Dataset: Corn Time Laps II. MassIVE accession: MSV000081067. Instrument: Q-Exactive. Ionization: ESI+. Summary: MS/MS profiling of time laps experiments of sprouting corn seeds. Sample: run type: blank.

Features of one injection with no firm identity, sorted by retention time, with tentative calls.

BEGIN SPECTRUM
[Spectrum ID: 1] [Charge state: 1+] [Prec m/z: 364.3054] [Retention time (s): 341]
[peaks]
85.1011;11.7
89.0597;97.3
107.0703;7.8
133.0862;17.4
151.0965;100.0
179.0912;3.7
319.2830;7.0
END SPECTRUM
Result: Tentatively 2-[2-(2-dodecoxyethoxy)ethoxy]ethyl formate, CCCCCCCCCCCCOCCOCCOCCOC=O or a related isomer (C19H38O5, [M+NH4]+). Confidence 0.60.
Chance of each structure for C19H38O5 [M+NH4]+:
- 2-[2-(2-dodecoxyethoxy)ethoxy]ethyl formate, CCCCCCCCCCCCOCCOCCOCCOC=O, p=60%
- other, p=40%

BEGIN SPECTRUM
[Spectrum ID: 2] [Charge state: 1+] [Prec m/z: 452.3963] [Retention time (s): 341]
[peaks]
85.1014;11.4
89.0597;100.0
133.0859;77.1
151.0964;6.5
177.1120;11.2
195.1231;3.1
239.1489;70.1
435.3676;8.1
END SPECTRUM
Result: Likely CCCCCCCCCCCCCCOCCOCCOCCOCCOCCO or a close isomer (C24H50O6, [M+NH4]+). Class: Organooxygen compounds. Confidence 0.75.
Chance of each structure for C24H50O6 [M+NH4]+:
- CCCCCCCCCCCCCCOCCOCCOCCOCCOCCO, p=75%
- other, p=25%

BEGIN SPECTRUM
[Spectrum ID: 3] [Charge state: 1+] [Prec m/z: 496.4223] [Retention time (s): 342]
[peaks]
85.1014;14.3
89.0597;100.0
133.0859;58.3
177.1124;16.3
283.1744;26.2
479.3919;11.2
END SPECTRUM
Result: C26H58NO7+; most likely C26H54O7 as [M+NH4]+. No structure assigned. Confidence 0.89.
Chance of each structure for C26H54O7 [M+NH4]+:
- 3,6,9,12,15,18-Hexaoxadotriacontan-1-ol, CCCCCCCCCCCCCCOCCOCCOCCOCCOCCOCCO, p=30%
- CCCCCCCCCCCCC(C)OCCOCCOCCOCCOCCOCCO (in silico), p=7%
- other, p=63%

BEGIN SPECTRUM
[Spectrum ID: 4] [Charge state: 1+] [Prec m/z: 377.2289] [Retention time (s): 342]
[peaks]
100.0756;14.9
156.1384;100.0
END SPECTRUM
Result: Fragments with one fitting formula: 156.1384 C9H18NO+. Formula candidates: C17H33N2O7+ 0.18. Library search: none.

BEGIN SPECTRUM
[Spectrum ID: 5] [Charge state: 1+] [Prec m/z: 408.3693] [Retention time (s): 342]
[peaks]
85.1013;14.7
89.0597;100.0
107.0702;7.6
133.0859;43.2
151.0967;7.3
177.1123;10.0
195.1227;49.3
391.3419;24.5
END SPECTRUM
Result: Losses from the precursor: NH3 to 391.3419. Tentatively 2-[2-[2-(2-tetradecoxyethoxy)ethoxy]ethoxy]ethanol, CCCCCCCCCCCCCCOCCOCCOCCOCCO or a related isomer (C22H46O5, [M+NH4]+). Class: Organooxygen compounds. Confidence 0.69.
Chance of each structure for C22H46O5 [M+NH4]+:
- 2-[2-[2-(2-tetradecoxyethoxy)ethoxy]ethoxy]ethanol, CCCCCCCCCCCCCCOCCOCCOCCOCCO, p=69%
- other, p=31%

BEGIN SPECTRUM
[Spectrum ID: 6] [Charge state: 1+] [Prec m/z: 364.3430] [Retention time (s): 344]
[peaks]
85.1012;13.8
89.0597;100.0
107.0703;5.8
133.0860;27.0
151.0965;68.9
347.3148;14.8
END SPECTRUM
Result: Tentatively 2-[2-(2-tetradecoxyethoxy)ethoxy]ethanol, CCCCCCCCCCCCCCOCCOCCOCCO or a related isomer (C20H42O4, [M+NH4]+). Class: Organooxygen compounds. Confidence 0.61.
Chance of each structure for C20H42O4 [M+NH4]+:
- 2-[2-(2-tetradecoxyethoxy)ethoxy]ethanol, CCCCCCCCCCCCCCOCCOCCOCCO, p=61%
- other, p=39%

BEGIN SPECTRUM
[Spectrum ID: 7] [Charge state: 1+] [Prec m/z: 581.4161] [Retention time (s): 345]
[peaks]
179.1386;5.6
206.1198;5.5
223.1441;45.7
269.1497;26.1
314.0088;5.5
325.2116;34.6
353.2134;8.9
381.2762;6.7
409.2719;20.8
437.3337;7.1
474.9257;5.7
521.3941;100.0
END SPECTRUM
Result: Losses from the precursor: C2H4O2 to 521.3941. Formula candidates: C32H57N2O7+ 0.48. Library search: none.

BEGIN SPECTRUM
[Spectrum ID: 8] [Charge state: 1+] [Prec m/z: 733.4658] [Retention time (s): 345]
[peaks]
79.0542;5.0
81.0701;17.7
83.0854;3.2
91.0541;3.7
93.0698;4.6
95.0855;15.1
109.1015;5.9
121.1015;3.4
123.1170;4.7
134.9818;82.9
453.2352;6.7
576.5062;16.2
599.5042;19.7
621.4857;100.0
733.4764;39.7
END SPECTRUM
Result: Fragments with one fitting formula: 109.1015 C8H13+, 95.0855 C7H11+, 81.0701 C6H9+. Formula: undetermined. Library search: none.

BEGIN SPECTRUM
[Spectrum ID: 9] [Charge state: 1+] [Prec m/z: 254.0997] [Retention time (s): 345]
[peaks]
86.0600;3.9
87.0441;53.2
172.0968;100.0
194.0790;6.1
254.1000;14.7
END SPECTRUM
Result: Tentatively 2-[acetyl(2-acetyloxyethyl)amino]ethyl acetate, CC(=O)OCCN(CCOC(C)=O)C(C)=O (C10H17NO5, [M+Na]+). Class: Carboxylic acids and derivatives. Confidence 0.65.
Chance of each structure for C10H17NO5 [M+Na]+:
- 2-[acetyl(2-acetyloxyethyl)amino]ethyl acetate, CC(=O)OCCN(CCOC(C)=O)C(C)=O, p=65%
- other, p=35%

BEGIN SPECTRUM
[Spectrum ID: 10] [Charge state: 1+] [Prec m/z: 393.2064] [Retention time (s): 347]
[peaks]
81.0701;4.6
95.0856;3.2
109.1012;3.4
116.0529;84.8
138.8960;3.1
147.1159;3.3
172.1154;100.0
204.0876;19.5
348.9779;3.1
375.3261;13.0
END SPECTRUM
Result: C18H37N2OS3+; most likely C18H36N2OS3 as [M+H]+. No structure assigned. Confidence 0.75.
Chance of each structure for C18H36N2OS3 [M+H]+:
- CCCCN(CCCC)C(=O)SSC(=S)N(CCCC)CCCC (in silico), p=10%
- CCCCN(CCCC)C(=S)S(=O)C(=S)N(CCCC)CCCC (in silico), p=5%
- other, p=85%

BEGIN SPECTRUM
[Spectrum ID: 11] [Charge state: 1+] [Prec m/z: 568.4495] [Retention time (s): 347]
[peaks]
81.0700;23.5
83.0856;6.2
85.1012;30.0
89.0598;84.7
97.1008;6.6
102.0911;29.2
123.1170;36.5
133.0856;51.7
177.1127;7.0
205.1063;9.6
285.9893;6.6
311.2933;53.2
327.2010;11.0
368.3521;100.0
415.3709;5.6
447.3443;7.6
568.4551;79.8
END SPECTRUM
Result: Fragments with one fitting formula: 123.1170 C9H15+, 89.0598 C4H9O2+, 85.1012 C6H13+. Formula: undetermined. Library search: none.

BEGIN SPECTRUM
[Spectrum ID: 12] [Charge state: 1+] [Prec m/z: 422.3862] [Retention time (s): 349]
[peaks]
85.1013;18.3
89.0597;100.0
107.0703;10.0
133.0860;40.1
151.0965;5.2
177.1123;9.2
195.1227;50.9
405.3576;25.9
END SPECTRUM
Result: Tentatively 2-[2-[2-(2-pentadecoxyethoxy)ethoxy]ethoxy]ethanol, CCCCCCCCCCCCCCCOCCOCCOCCOCCO or a related isomer (C23H48O5, [M+NH4]+). Class: Organooxygen compounds. Confidence 0.51.
Chance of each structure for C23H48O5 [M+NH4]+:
- 2-[2-[2-(2-pentadecoxyethoxy)ethoxy]ethoxy]ethanol, CCCCCCCCCCCCCCCOCCOCCOCCOCCO, p=51%
- other, p=49%

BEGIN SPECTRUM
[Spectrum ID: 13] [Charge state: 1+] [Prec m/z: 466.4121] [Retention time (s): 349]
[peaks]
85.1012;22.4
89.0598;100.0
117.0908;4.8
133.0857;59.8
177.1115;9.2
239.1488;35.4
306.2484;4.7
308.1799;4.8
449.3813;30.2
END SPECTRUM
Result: Tentatively CCCCCCCCCCCCCCCOCCOCCOCCOCCOCCO or a related isomer (C25H52O6, [M+NH4]+). Class: Organooxygen compounds. Confidence 0.52.
Chance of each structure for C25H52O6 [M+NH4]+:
- CCCCCCCCCCCCCCCOCCOCCOCCOCCOCCO, p=52%
- other, p=48%

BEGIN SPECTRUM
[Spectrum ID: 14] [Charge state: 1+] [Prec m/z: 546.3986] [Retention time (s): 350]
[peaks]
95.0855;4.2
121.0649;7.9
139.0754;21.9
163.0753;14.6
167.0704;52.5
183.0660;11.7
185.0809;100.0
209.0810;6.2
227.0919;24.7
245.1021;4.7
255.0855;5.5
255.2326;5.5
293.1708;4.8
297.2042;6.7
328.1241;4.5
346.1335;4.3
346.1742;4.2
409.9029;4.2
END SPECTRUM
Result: Ion formula probably C27H57NNaO8+. Another ion of the same compound would help confirm this. Confidence 0.70.

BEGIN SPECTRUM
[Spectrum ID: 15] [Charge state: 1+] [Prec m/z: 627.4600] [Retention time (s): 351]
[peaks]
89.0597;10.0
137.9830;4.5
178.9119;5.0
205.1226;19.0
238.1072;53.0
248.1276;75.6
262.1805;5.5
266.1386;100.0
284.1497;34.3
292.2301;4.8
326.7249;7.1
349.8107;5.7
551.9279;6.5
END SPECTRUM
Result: Ion formula probably C37H64NaO6+. Another ion of the same compound would help confirm this. Some main peaks are unassigned, so the spectrum may be mixed.

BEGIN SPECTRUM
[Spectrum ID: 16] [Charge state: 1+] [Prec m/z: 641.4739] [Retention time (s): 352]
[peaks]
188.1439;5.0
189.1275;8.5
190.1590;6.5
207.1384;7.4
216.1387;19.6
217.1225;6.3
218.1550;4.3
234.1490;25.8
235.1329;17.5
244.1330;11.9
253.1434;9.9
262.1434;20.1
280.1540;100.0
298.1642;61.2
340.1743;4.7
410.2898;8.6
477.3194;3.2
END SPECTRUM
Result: Ion formula probably C35H65N2O8+. Confidence 0.67.

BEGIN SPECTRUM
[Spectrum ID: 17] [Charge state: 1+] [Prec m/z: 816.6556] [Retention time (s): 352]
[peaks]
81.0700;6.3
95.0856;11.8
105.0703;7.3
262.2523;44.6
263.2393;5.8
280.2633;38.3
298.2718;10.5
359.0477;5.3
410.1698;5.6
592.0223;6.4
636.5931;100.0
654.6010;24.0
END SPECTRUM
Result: Losses from the precursor: C6H10O5 to 654.6010, C6H12O6 to 636.5931. Tentatively the lipid HexCer 40:1;O4 (C46H89NO10, [M+H]+). Confidence 0.65.

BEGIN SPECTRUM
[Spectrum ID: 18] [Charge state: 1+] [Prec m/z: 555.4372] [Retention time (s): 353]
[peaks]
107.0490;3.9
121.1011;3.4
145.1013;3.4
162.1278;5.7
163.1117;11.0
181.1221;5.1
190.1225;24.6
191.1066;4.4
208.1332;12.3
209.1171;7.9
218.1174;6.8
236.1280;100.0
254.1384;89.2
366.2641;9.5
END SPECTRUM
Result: Ion formula probably C31H59N2O6+. Confidence 0.57.

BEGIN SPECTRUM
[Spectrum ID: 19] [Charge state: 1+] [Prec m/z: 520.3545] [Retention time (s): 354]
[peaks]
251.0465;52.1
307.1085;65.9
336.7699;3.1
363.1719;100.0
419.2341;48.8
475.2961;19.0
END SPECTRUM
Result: Losses from the precursor: C2H7N to 475.2961. Tentatively bis(2,4-ditert-butylphenyl) ethyl phosphate, CCOP(=O)(Oc1ccc(C(C)(C)C)cc1C(C)(C)C)Oc1ccc(C(C)(C)C)cc1C(C)(C)C (C30H47O4P, [M+NH4]+). Confidence 0.65.
Chance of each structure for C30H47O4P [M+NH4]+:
- bis(2,4-ditert-butylphenyl) ethyl phosphate, CCOP(=O)(Oc1ccc(C(C)(C)C)cc1C(C)(C)C)Oc1ccc(C(C)(C)C)cc1C(C)(C)C, p=65%
- other, p=35%

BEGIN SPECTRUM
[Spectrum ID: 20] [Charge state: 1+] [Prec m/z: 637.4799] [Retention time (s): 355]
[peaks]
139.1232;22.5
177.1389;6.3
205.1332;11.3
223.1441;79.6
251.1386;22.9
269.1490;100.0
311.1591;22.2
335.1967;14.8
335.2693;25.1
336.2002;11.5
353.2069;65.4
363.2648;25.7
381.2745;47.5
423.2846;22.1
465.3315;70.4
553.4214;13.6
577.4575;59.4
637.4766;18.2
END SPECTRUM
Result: Losses from the precursor: C2H4O2 to 577.4575. C36H65N2O7+; most likely C36H64N2O7 as [M+H]+. No structure assigned. Another ion of the same compound would help confirm this. Confidence 0.72.

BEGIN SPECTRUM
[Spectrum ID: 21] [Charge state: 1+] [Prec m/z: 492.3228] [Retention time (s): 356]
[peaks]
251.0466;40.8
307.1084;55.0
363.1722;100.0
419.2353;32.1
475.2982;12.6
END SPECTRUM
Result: Losses from the precursor: NH3 to 475.2982. Tentatively bis(2,4-ditert-butylphenyl) hydrogen phosphate, CC(C)(C)c1ccc(OP(=O)(O)Oc2ccc(C(C)(C)C)cc2C(C)(C)C)c(C(C)(C)C)c1 (C28H43O4P, [M+NH4]+). Class: Organic phosphoric acids and derivatives. Confidence 0.64.
Chance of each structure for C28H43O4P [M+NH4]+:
- bis(2,4-ditert-butylphenyl) hydrogen phosphate, CC(C)(C)c1ccc(OP(=O)(O)Oc2ccc(C(C)(C)C)cc2C(C)(C)C)c(C(C)(C)C)c1, p=64%
- bis(2,6-ditert-butylphenyl) hydrogen phosphate, CC(C)(C)c1cccc(C(C)(C)C)c1OP(=O)(O)Oc1c(C(C)(C)C)cccc1C(C)(C)C, p=4%
- bis(3,5-ditert-butylphenyl) hydrogen phosphate, CC(C)(C)c1cc(OP(=O)(O)Oc2cc(C(C)(C)C)cc(C(C)(C)C)c2)cc(C(C)(C)C)c1, p=3%
- other, p=29%

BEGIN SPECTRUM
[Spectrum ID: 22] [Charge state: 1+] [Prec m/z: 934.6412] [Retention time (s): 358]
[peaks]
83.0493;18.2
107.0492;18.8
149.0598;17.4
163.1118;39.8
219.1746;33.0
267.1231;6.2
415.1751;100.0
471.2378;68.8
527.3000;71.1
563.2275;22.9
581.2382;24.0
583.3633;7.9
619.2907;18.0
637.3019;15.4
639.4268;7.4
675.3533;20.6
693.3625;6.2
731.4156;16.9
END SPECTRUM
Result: [M+NH4]+ of C56H84O10, probably CC(C)(C)c1cc(CCC(=O)OCC(CO)(COC(=O)CCc2cc(C(C)(C)C)c(O)c(C(C)(C)C)c2)COC(=O)CCc2cc(C(C)(C)C)c(O)c(C(C)(C)C)c2)cc(C(C)(C)C)c1O. Confidence 0.75.
Chance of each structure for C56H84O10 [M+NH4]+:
- CC(C)(C)c1cc(CCC(=O)OCC(CO)(COC(=O)CCc2cc(C(C)(C)C)c(O)c(C(C)(C)C)c2)COC(=O)CCc2cc(C(C)(C)C)c(O)c(C(C)(C)C)c2)cc(C(C)(C)C)c1O, p=75%
- other, p=25%

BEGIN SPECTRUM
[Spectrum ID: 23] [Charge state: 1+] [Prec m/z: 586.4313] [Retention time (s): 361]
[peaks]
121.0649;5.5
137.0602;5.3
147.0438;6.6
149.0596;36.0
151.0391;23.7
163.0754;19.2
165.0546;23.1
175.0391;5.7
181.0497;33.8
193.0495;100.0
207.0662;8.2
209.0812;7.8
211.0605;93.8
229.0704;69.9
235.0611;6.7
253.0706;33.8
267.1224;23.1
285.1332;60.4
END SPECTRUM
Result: C32H60NO8+; most likely C32H56O8 as [M+NH4]+. No structure assigned. Confidence 0.73.

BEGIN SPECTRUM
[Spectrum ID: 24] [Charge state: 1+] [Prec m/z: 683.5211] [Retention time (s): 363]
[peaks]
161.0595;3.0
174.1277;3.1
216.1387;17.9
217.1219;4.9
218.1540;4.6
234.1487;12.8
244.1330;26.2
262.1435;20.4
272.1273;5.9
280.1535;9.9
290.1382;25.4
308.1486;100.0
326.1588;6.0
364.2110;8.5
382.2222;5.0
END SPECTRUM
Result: Ion formula probably C38H71N2O8+. Confidence 0.58.

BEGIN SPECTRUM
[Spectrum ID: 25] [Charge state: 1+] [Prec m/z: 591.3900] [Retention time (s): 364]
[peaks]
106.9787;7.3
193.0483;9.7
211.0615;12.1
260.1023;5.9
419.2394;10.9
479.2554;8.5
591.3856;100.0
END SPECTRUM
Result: Ion formula probably C32H56NaO8+. This scan alone may not settle the call.
